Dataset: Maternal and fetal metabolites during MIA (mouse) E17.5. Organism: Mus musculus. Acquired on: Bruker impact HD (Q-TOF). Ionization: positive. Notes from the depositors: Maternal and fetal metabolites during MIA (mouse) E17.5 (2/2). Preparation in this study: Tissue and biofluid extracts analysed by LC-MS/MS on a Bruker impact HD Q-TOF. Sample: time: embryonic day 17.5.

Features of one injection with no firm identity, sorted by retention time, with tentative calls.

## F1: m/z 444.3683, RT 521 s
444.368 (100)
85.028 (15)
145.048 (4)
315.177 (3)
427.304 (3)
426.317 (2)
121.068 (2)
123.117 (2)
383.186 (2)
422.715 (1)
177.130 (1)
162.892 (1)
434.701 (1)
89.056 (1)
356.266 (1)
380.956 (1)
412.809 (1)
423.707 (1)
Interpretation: Best ion formula, uncertain: C25H50NO5+. This scan alone may not settle the call.
Peaks:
  m/z 444.368 precursor
  m/z 145.048 C6H9O4+
  m/z 123.117 C9H15+
  m/z 85.028 C4H5O2+

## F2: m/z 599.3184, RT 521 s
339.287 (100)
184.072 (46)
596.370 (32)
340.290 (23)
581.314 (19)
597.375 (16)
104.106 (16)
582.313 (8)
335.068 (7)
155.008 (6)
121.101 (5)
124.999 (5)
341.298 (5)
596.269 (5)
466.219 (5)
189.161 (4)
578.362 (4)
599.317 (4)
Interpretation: Small ions: 121.101 C9H13+, 104.106 C5H14NO+.

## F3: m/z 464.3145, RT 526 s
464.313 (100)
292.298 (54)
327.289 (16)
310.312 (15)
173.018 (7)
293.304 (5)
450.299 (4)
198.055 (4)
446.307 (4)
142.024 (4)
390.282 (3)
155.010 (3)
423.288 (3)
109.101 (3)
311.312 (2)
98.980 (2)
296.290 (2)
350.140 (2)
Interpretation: Tentatively the lipid LPE O-18:2 (C23H46NO6P, [M+H]+). This scan alone may not settle the call.
Peaks:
  m/z 464.313 precursor
  m/z 327.289 C20H39O3+
  m/z 292.298 C20H38N+
  m/z 155.010 C3H8O5P+
  m/z 109.101 C8H13+

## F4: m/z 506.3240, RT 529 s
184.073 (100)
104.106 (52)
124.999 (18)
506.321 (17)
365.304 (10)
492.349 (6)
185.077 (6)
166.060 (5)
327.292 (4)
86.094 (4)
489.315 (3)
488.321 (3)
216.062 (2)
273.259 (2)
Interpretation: Ion formula C25H49NO7P+; adduct and structure open. Likely class: Glycerophospholipids. This scan alone may not settle the call.
Peaks:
  m/z 506.321 precursor
  m/z 365.304 C23H41O3+
  m/z 184.073 C5H15NO4P+
  m/z 124.999 C2H6O4P+
  m/z 104.106 C5H14NO+

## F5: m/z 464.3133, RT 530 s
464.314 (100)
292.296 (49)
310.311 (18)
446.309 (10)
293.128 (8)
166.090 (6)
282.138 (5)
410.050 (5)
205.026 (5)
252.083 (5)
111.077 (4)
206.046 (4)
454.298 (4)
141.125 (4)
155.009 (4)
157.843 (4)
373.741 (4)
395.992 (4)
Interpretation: Ion formula C23H47NO6P+; adduct and structure open.

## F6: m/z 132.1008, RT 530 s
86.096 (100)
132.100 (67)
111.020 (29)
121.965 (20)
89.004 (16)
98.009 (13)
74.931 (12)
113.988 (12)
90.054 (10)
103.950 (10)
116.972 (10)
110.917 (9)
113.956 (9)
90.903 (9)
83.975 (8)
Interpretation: Losses from the precursor: C3H6 to 90.054, CH2O2 to 86.096. Small ions: 90.054 C3H8NO2+, 86.096 C5H12N+.

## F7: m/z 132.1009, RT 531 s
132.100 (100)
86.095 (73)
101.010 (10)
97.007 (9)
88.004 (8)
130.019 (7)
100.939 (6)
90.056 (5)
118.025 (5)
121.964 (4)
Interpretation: Best ion formula, uncertain: C6H14NO2+. This scan alone may not settle the call.

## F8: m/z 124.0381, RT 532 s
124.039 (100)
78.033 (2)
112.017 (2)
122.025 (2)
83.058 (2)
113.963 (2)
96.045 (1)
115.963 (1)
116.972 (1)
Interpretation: Ion C6H6NO2+, likely [M+H]+ of C6H5NO2; structure open.

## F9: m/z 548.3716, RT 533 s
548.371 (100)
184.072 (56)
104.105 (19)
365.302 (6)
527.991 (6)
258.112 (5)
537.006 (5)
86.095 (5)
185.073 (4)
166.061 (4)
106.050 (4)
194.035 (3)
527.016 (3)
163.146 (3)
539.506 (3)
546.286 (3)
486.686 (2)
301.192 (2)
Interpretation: Probably LPC 20:2, C28H54NO7P, as [M+H]+.
Peaks:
  m/z 548.371 precursor
  m/z 365.302 C23H41O3+
  m/z 258.112 C15H16NO3+
  m/z 184.072 C5H15NO4P+
  m/z 166.061 C5H13NO3P+
  m/z 163.146 C12H19+
  m/z 106.050 C3H8NO3+
  m/z 86.095 C5H12N+

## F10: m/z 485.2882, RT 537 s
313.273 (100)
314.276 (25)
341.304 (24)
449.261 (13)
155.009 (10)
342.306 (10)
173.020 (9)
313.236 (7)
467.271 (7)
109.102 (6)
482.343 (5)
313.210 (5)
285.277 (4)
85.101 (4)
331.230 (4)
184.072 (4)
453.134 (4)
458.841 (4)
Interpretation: Probably LPG 16:0, C22H45O9P, as [M+H]+.
Peaks:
  m/z 341.304 C21H41O3+
  m/z 313.273 C19H37O3+
  m/z 313.236 C18H33O4+
  m/z 285.277 C18H37O2+
  m/z 173.020 C3H10O6P+
  m/z 155.009 C3H8O5P+
  m/z 85.101 C6H13+

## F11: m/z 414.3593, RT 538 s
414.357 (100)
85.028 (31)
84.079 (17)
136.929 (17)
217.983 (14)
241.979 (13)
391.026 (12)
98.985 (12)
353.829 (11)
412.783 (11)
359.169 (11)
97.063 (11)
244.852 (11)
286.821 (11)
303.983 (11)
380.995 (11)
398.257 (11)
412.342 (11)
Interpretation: Best ion formula, uncertain: C24H48NO4+. This scan alone may not settle the call.

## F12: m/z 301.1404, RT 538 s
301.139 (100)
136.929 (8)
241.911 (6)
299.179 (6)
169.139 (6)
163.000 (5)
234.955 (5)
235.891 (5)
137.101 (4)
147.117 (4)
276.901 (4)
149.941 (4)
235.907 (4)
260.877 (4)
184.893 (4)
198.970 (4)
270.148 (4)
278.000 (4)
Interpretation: Ion formula C16H22NaO4+; adduct and structure open. This ion alone may not settle the call.

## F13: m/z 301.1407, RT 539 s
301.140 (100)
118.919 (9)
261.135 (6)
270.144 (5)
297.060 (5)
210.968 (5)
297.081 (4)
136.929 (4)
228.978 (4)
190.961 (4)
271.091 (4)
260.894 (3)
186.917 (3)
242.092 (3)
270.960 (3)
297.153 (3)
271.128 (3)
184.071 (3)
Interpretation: Best ion formula, uncertain: C16H22NaO4+.

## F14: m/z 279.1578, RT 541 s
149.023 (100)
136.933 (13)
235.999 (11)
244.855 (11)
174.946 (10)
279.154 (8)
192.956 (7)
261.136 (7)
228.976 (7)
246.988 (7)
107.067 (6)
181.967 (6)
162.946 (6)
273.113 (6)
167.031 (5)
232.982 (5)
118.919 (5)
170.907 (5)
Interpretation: Best ion formula, uncertain: C16H23O4+.
Peaks:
  m/z 149.023 C8H5O3+

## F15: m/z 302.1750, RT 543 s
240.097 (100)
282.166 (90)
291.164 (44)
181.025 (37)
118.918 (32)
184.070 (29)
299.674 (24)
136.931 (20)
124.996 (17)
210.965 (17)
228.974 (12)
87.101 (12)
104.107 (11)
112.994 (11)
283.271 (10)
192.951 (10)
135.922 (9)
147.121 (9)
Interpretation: Small ions: 104.107 C5H14NO+.
